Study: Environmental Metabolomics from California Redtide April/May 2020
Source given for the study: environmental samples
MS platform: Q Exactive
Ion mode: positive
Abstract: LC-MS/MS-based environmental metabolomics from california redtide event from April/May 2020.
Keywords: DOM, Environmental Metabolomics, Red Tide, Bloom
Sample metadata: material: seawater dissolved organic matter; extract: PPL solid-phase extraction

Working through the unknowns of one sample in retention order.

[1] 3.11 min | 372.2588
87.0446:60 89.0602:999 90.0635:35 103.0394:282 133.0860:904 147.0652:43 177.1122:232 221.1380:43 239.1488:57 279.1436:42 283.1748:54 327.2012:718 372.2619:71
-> Ion C16H38NO8+, likely [M+NH4]+ of C16H34O8; structure open.
Peaks:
- 87.0446 = C4H7O2+
- 89.0602 = C4H9O2+
- 103.0394 = C4H7O3+
- 147.0652 = C6H11O4+
- 177.1122 = C8H17O4+ loss of C8H21NO4
- 239.1488 = C10H23O6+ loss of C6H15NO2
- 372.2619 = C16H38NO8+ precursor
Structure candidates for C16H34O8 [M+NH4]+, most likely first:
- CCOCCOCCOCCOCCOCCOCCOCCO 0.13
- not listed 0.87

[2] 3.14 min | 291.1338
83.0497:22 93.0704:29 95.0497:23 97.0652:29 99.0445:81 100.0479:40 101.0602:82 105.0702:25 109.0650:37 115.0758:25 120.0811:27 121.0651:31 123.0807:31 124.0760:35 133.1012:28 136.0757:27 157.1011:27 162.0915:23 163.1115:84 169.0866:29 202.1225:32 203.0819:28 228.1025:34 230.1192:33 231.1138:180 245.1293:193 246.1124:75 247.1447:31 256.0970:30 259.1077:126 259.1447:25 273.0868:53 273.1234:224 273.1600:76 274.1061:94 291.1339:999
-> Ion C15H19N2O4+, likely [M+H]+ of C15H18N2O4; structure open.
Peaks:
- 83.0497 = C5H7O+
- 93.0704 = C7H9+ loss of C8H10N2O4
- 95.0497 = C6H7O+ loss of C9H12N2O3
- 97.0652 = C6H9O+ loss of C9H10N2O3
- 99.0445 = C5H7O2+ loss of C10H12N2O2
- 101.0602 = C5H9O2+ loss of C10H10N2O2
- 105.0702 = C8H9+ loss of C7H10N2O4
- 109.0650 = C7H9O+ loss of C8H10N2O3
- 115.0758 = C6H11O2+ loss of C9H8N2O2
- 120.0811 = C8H10N+ loss of C7H9NO4
- 121.0651 = C8H9O+ loss of C7H10N2O3
- 124.0760 = C7H10NO+ loss of C8H9NO3
- 136.0757 = C8H10NO+ loss of C7H9NO3
- 157.1011 = C12H13+ loss of C3H6N2O4
- 162.0915 = C10H12NO+ loss of C5H7NO3
- 163.1115 = C11H15O+ loss of C4H4N2O3
- 169.0866 = C9H13O3+ loss of C6H6N2O
- 202.1225 = C13H16NO+ loss of C2H3NO3
- 203.0819 = C11H11N2O2+ loss of C4H8O2
- 228.1025 = C14H14NO2+ loss of CH5NO2
- 230.1192 = C14H16NO2+ loss of CH3NO2
- 231.1138 = C13H15N2O2+ loss of C2H4O2
- 245.1293 = C14H17N2O2+ loss of CH2O2
- 246.1124 = C14H16NO3+ loss of CH3NO
- 247.1447 = C14H19N2O2+ loss of CO2
- 256.0970 = C15H14NO3+ loss of H2O + NH3
- 259.1077 = C14H15N2O3+ loss of CH4O
- 273.1234 = C15H17N2O3+ loss of H2O
- 291.1339 = C15H19N2O4+ precursor

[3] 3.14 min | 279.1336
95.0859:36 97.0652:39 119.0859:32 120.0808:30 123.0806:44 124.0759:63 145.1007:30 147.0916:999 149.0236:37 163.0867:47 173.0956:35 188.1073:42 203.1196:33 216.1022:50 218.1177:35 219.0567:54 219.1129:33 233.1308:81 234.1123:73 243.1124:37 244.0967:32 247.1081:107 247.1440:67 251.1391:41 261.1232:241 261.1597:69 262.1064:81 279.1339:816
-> Ion C14H19N2O4+, likely [M+H]+ of C14H18N2O4; structure open.
Peaks:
- 124.0759 = C7H10NO+ loss of C7H9NO3
- 147.0916 = C9H11N2+ loss of C5H8O4
- 163.0867 = C9H11N2O+ loss of C5H8O3
- 188.1073 = C12H14NO+ loss of C2H5NO3
- 216.1022 = C13H14NO2+ loss of CH5NO2
- 234.1123 = C13H16NO3+ loss of CH3NO
- 247.1081 = C13H15N2O3+ loss of CH4O
- 251.1391 = C13H19N2O3+ loss of CO
- 279.1339 = C14H19N2O4+ precursor

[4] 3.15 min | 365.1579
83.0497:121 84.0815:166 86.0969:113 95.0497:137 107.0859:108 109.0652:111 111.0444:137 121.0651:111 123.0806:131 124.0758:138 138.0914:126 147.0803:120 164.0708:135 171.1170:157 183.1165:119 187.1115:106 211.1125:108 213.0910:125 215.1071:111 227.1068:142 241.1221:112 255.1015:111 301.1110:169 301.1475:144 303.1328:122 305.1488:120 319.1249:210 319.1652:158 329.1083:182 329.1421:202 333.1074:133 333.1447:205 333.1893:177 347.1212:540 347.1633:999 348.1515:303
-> By mass alone: 171.1170 C13H15+, 138.0914 C8H12NO+, 124.0758 C7H10NO+, 121.0651 C8H9O+, 111.0444 C6H7O2+, 109.0652 C7H9O+, 107.0859 C8H11+, 95.0497 C6H7O+, 86.0969 C5H12N+, 84.0815 C5H10N+, 83.0497 C5H7O+.

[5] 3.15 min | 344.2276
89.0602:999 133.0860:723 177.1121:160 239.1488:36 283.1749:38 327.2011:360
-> [M+NH4]+ of C14H30O8, probably heptaethylene glycol, OCCOCCOCCOCCOCCOCCOCCO. Class: Organooxygen compounds.
Peaks:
- 89.0602 = C4H9O2+ (piece *CCOCCO)
- 177.1121 = C8H17O4+ (piece *CCOCCOCCOCCO)
Structure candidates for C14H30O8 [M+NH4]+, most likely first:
- heptaethylene glycol, OCCOCCOCCOCCOCCOCCOCCO 0.86
- not listed 0.14

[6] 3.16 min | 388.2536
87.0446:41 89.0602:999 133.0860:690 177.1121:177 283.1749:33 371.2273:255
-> Tentatively Octaethylene glycol, OCCOCCOCCOCCOCCOCCOCCOCCO (C16H34O9, [M+NH4]+). Class: Organooxygen compounds.
Peaks:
- 87.0446 = C4H7O2+
- 89.0602 = C4H9O2+
- 177.1121 = C8H17O4+
Structure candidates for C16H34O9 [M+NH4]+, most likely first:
- Octaethylene glycol, OCCOCCOCCOCCOCCOCCOCCOCCO 0.56
- not listed 0.44

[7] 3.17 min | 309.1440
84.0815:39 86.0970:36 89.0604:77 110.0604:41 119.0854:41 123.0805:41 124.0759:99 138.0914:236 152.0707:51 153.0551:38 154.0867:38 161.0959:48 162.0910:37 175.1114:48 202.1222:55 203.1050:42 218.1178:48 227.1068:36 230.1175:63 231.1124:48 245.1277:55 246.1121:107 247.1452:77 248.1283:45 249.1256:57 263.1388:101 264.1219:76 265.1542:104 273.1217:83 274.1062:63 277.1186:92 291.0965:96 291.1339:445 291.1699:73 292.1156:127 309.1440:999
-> The ion is C15H21N2O5+.

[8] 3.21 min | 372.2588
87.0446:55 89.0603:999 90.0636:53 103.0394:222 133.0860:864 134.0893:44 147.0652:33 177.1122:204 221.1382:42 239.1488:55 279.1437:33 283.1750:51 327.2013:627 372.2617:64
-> Ion C16H38NO8+, likely [M+NH4]+ of C16H34O8; structure open. Class: Organooxygen compounds.
Peaks:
- 87.0446 = C4H7O2+
- 89.0603 = C4H9O2+
- 103.0394 = C4H7O3+
- 177.1122 = C8H17O4+ loss of C8H21NO4
- 239.1488 = C10H23O6+ loss of C6H15NO2
- 372.2617 = C16H38NO8+ precursor
Structure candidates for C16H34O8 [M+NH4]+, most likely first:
- CCOCCOCCOCCOCCOCCOCCOCCO 0.30
- CCC(O)COCCOCCOCCOCCOCCOCCO 0.05
- not listed 0.65

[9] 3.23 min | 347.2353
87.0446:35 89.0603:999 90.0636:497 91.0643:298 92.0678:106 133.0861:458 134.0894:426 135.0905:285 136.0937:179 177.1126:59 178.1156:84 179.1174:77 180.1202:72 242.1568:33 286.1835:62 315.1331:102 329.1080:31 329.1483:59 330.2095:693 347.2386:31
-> Neutral losses: NH3 to 330.2095. By mass alone: 89.0603 C4H9O2+.

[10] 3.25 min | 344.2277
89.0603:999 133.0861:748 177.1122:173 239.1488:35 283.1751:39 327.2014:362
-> [M+NH4]+ of C14H30O8, probably heptaethylene glycol, OCCOCCOCCOCCOCCOCCOCCO. Class: Organooxygen compounds.
Peaks:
- 89.0603 = C4H9O2+ (piece *CCOCCO)
- 177.1122 = C8H17O4+ (piece *CCOCCOCCOCCO)
Structure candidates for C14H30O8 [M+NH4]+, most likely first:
- heptaethylene glycol, OCCOCCOCCOCCOCCOCCOCCO 0.86
- not listed 0.14

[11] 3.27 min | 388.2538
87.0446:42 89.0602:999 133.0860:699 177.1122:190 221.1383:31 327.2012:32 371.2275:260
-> Tentatively Octaethylene glycol, OCCOCCOCCOCCOCCOCCOCCOCCO (C16H34O9, [M+NH4]+). Class: Organooxygen compounds.
Peaks:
- 87.0446 = C4H7O2+
- 89.0602 = C4H9O2+
- 177.1122 = C8H17O4+
Structure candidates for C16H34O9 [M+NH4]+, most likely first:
- Octaethylene glycol, OCCOCCOCCOCCOCCOCCOCCOCCO 0.56
- not listed 0.44

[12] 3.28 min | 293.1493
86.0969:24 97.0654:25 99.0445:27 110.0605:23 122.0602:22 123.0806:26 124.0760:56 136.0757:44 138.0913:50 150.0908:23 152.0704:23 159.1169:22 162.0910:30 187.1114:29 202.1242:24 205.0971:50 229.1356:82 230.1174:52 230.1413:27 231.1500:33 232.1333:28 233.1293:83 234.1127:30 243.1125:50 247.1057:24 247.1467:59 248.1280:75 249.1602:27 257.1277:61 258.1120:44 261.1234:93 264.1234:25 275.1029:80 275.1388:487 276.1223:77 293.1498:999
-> The ion is C15H21N2O4+.

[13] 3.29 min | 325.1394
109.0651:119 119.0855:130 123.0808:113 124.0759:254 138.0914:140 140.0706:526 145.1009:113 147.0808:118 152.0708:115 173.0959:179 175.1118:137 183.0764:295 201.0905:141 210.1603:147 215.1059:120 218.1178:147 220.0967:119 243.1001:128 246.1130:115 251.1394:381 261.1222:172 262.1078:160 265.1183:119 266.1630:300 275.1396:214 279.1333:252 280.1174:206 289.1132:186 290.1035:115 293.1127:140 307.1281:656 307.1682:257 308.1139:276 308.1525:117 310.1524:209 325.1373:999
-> The ion is C15H21N2O6+.
Peaks:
- 109.0651 = C7H9O+
- 119.0855 = C9H11+
- 124.0759 = C7H10NO+
- 138.0914 = C8H12NO+ loss of C7H9NO5
- 140.0706 = C7H10NO2+ loss of C8H11NO4
- 147.0808 = C10H11O+ loss of C5H10N2O5
- 152.0708 = C8H10NO2+ loss of C7H11NO4
- 173.0959 = C12H13O+ loss of C3H8N2O5
- 175.1118 = C12H15O+ loss of C3H6N2O5
- 183.0764 = C8H11N2O3+ loss of C7H10O3
- 218.1178 = C13H16NO2+ loss of C2H5NO4
- 220.0967 = C12H14NO3+ loss of C3H7NO3
- 246.1130 = C14H16NO3+ loss of CH5NO3
- 251.1394 = C13H19N2O3+ loss of C2H2O3
- 262.1078 = C14H16NO4+ loss of CH5NO2
- 265.1183 = C13H17N2O4+ loss of C2H4O2
- 290.1035 = C15H16NO5+ loss of H2O + NH3
- 308.1139 = C15H18NO6+ loss of NH3
- 325.1373 = C15H21N2O6+ precursor

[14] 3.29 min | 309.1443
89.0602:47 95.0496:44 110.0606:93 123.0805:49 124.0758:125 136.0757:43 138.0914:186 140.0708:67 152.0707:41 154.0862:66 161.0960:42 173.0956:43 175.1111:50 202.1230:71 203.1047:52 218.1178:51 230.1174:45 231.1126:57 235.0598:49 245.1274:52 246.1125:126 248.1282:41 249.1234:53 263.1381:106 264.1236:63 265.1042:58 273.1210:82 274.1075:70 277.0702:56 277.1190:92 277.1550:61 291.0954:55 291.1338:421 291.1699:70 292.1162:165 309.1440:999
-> The ion is C15H21N2O5+.
Peaks:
- 89.0602 = C4H9O2+
- 95.0496 = C6H7O+
- 110.0606 = C6H8NO+ loss of C9H13NO4
- 124.0758 = C7H10NO+ loss of C8H11NO4
- 136.0757 = C8H10NO+ loss of C7H11NO4
- 138.0914 = C8H12NO+ loss of C7H9NO4
- 140.0708 = C7H10NO2+ loss of C8H11NO3
- 152.0707 = C8H10NO2+ loss of C7H11NO3
- 154.0862 = C8H12NO2+ loss of C7H9NO3
- 161.0960 = C11H13O+ loss of C4H8N2O4
- 202.1230 = C13H16NO+ loss of C2H5NO4
- 218.1178 = C13H16NO2+ loss of C2H5NO3
- 230.1174 = C14H16NO2+ loss of CH5NO3
- 231.1126 = C13H15N2O2+ loss of C2H6O3
- 246.1125 = C14H16NO3+ loss of CH5NO2
- 248.1282 = C14H18NO3+ loss of CH3NO2
- 249.1234 = C13H17N2O3+ loss of C2H4O2
- 264.1236 = C14H18NO4+ loss of CH3NO
- 274.1075 = C15H16NO4+ loss of H2O + NH3
- 277.1190 = C14H17N2O4+ loss of CH4O
- 309.1440 = C15H21N2O5+ precursor

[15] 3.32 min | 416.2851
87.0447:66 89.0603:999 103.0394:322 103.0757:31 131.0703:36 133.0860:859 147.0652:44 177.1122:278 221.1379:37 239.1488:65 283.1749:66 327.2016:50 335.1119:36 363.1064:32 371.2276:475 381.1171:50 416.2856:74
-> Ion C18H42NO9+, likely [M+NH4]+ of C18H38O9; structure open. Class: Organooxygen compounds.
Peaks:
- 87.0447 = C4H7O2+
- 89.0603 = C4H9O2+
- 103.0394 = C4H7O3+
- 147.0652 = C6H11O4+
- 177.1122 = C8H17O4+
- 239.1488 = C10H23O6+ loss of C8H19NO3
- 327.2016 = C14H31O8+ loss of C4H11NO
- 416.2856 = C18H42NO9+ precursor
Structure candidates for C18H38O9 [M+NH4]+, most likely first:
- 3,6,9,12,15,18,21,24-octaoxahexacosan-1-ol, CCOCCOCCOCCOCCOCCOCCOCCOCCO 0.41
- not listed 0.59

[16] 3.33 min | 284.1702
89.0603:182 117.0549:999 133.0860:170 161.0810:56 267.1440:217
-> Tentatively COC(=O)COCCOCCOCCOCCO (C11H22O7, [M+NH4]+). Class: Carboxylic acids and derivatives.
Peaks:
- 89.0603 = C4H9O2+ loss of C7H17NO5
- 117.0549 = C5H9O3+ loss of C6H17NO4
- 267.1440 = C11H23O7+ loss of NH3
Structure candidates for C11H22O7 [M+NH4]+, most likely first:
- COC(=O)COCCOCCOCCOCCO 0.69
- not listed 0.31
